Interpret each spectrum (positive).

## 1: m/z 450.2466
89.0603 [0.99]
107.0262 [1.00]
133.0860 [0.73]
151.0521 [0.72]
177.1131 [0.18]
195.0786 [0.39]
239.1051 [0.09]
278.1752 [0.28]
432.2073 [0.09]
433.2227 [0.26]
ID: Likely OCCOCCOCCOCCOCCOCCOCCOCCOCCCl (C18H37ClO9, [M+NH4]+). Retention 5.2 min.
Peak formulas, by exact mass: 239.1051 C10H20ClO4+ (*CCOCCOCCOCCOCCCl); 195.0786 C8H16ClO3+ (*CCOCCOCCOCCCl); 177.1131 C8H17O4+ (*CCOCCOCCOCCO); 151.0521 C6H12ClO2+ (*CCOCCOCCCl); 107.0262 C4H8ClO+ (*CCOCCCl); 89.0603 C4H9O2+ (*CCOCCO)
Structure candidates for C18H37ClO9 [M+NH4]+, most likely first: OCCOCCOCCOCCOCCOCCOCCOCCOCCCl (0.75); something else (0.25)

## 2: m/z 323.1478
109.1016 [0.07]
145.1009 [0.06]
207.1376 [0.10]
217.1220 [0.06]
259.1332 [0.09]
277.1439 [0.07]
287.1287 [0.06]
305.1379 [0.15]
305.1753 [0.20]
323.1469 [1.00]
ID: Neutral losses: H2O to 305.1379, 2 H2O to 287.1287, CH2O2 to 277.1439, CH2O2 + H2O to 259.1332. Low-mass fragments fit 109.1016 C8H13+. Retention 5.2 min.

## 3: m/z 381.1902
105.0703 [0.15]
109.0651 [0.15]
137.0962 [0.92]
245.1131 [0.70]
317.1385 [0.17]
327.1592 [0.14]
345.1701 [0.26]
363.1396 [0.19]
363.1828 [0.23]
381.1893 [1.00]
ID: Neutral losses: 2 H2O to 345.1701, 3 H2O to 327.1592. Low-mass fragments fit 137.0962 C9H13O+, 109.0651 C7H9O+, 105.0703 C8H9+. Retention 5.2 min.

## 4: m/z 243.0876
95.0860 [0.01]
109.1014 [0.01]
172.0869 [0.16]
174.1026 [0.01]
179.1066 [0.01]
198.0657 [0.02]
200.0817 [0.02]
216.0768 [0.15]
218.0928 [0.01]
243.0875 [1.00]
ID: Likely lumichrome, Cc1cc2nc3[nH]c(=O)[nH]c(=O)c3nc2cc1C (C12H10N4O2, [M+H]+). Likely class: Pteridines and derivatives. Retention 5.3 min.
Peak formulas, by exact mass: 243.0875 precursor; 216.0768 C11H10N3O2+ loss of HCN; 200.0817 C11H10N3O+ loss of HNCO; 198.0657 C11H8N3O+ loss of CH3NO; 172.0869 C10H10N3+ loss of C2HNO2
Structure candidates for C12H10N4O2 [M+H]+, most likely first: lumichrome, Cc1cc2nc3[nH]c(=O)[nH]c(=O)c3nc2cc1C (0.76); 8,9-dimethyl-1H-pyrimido[5,4-c]cinnoline-2,4-dione, Cc1cc2nnc3c(=O)[nH]c(=O)[nH]c3c2cc1C (0.05); something else (0.19)

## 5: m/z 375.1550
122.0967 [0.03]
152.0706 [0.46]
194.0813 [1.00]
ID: Likely formula C19H22N2O6 ([M+H]+, ion C19H23N2O6+). Retention 5.3 min.
Peak formulas, by exact mass: 194.0813 C10H12NO3+; 152.0706 C8H10NO2+
Structure candidates for C19H22N2O6 [M+H]+, most likely first: Cc1c(C=O)[nH]c(Cc2[nH]c(C=O)c(C)c2CCC(=O)O)c1CCC(=O)O (0.46); Cc1c(Cc2[nH]c(C=O)c(CCC(=O)O)c2C)[nH]c(C=O)c1CCC(=O)O (in silico) (0.03); something else (0.51)

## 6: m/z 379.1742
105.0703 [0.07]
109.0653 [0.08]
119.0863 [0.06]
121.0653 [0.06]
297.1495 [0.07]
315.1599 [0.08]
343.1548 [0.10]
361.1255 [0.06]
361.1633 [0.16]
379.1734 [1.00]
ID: Neutral losses: 2 H2O to 343.1548, CH2O2 + H2O to 315.1599. Low-mass fragments fit 121.0653 C8H9O+, 119.0863 C9H11+, 109.0653 C7H9O+, 105.0703 C8H9+. Retention 5.3 min.

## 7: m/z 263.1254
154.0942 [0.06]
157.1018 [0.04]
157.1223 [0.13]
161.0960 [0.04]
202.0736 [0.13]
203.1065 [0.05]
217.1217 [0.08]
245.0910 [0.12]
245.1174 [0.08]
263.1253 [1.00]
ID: Likely formula C13H20O4 ([M+Na]+, ion C13H20NaO4+). Another ion of the same compound would help confirm this. Retention 5.3 min.
Peak formulas, by exact mass: 263.1253 precursor; 203.1065 C13H15O2+ loss of H5NaO2; 161.0960 C11H13O+; 157.1223 C9H17O2+; 157.1018 C12H13+

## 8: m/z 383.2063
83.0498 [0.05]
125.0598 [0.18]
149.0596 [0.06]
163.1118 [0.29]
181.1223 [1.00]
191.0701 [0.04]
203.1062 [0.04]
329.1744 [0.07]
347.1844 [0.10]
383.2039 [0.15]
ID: Ion formula probably C20H31O7+. Retention 5.3 min.
Peak formulas, by exact mass: 383.2039 precursor; 329.1744 C20H25O4+ loss of 3 H2O; 203.1062 C13H15O2+; 191.0701 C11H11O3+; 181.1223 C11H17O2+; 163.1118 C11H15O+; 149.0596 C9H9O2+; 125.0598 C7H9O2+; 83.0498 C5H7O+

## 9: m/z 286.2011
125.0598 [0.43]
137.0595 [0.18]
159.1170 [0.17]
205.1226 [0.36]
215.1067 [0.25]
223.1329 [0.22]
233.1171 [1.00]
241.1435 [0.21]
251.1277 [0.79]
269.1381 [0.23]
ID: Ion formula probably C15H28NO4+. Much of the strong signal is not assigned to this ion. Retention 5.4 min.

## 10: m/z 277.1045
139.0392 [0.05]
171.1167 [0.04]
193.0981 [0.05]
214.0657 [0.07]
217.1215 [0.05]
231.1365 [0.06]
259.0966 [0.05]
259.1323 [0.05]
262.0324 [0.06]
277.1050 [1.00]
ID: Ion formula probably C13H18NaO5+. The call may need more than this one scan. Retention 5.4 min.
Peak formulas, by exact mass: 277.1050 precursor; 139.0392 C7H7O3+

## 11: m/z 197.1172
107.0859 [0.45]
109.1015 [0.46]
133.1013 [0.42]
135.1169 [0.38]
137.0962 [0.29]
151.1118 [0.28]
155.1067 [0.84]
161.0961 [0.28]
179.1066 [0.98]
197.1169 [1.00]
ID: [M+H]+ of C11H16O3; best candidate, uncertain: Loliolide, CC1(C)CC(O)CC2(C)OC(=O)C=C12. Retention 5.5 min.
Peak formulas, by exact mass: 197.1169 precursor; 179.1066 C11H15O2+ loss of H2O; 161.0961 C11H13O+ loss of 2 H2O; 155.1067 C9H15O2+ loss of C2H2O; 151.1118 C10H15O+ loss of CH2O2; 137.0962 C9H13O+ loss of C2H4O2; 135.1169 C10H15+ loss of CH2O3; 109.1015 C8H13+ loss of C3H4O3; 107.0859 C8H11+ loss of C3H6O3
Structure candidates for C11H16O3 [M+H]+, most likely first: Loliolide, CC1(C)CC(O)CC2(C)OC(=O)C=C12 (0.54); 2-acetyl-4,4,6-trimethylcyclohexane-1,3-dione, CC(=O)C1C(=O)C(C)CC(C)(C)C1=O (0.03); something else (0.43)

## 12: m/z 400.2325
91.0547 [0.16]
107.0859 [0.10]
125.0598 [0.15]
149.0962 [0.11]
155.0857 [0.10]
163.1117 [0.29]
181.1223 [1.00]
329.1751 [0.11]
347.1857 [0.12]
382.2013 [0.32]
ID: Likely formula C20H30O7 ([M+NH4]+, ion C20H34NO7+). Retention 5.5 min.
Peak formulas, by exact mass: 347.1857 C20H27O5+ loss of 2 H2O + NH3; 329.1751 C20H25O4+ loss of H9NO3; 181.1223 C11H17O2+; 163.1117 C11H15O+; 155.0857 C12H11+; 149.0962 C10H13O+; 125.0598 C7H9O2+; 107.0859 C8H11+; 91.0547 C7H7+

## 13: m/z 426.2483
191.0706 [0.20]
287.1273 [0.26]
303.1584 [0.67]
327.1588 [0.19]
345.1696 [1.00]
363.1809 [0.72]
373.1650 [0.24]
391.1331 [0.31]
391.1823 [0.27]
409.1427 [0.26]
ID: Likely formula C22H32O7 ([M+NH4]+, ion C22H36NO7+). Retention 5.5 min.
Peak formulas, by exact mass: 363.1809 C20H27O6+ loss of C2H9NO; 345.1696 C20H25O5+ loss of C2H11NO2; 327.1588 C20H23O4+ loss of C2H13NO3; 191.0706 C11H11O3+

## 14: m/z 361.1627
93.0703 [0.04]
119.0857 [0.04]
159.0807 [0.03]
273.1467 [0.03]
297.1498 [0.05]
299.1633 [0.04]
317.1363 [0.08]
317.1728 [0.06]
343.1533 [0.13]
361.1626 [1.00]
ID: Ion formula probably C18H26NaO6+. Retention 5.6 min.
Peak formulas, by exact mass: 361.1626 precursor; 343.1533 C18H24NaO5+ loss of H2O; 317.1728 C17H26NaO4+ loss of CO2; 317.1363 C16H22NaO5+ loss of C2H4O; 299.1633 C17H24NaO3+ loss of CH2O3; 273.1467 C15H22NaO3+ loss of C3H4O3; 159.0807 C11H11O+; 119.0857 C9H11+; 93.0703 C7H9+

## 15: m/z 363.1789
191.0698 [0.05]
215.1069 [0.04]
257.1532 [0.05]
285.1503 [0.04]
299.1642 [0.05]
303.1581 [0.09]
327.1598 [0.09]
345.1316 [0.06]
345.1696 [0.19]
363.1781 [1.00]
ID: Neutral losses: H2O to 345.1696, 2 H2O to 327.1598, C2H4O2 to 303.1581, CH2O2 + H2O to 299.1642. Retention 5.7 min.

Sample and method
Source given for the study: environmental samples
Instrument: Q Exactive
Method: DDA acquisition, positive mode
Material: seawater dissolved organic matter
Title: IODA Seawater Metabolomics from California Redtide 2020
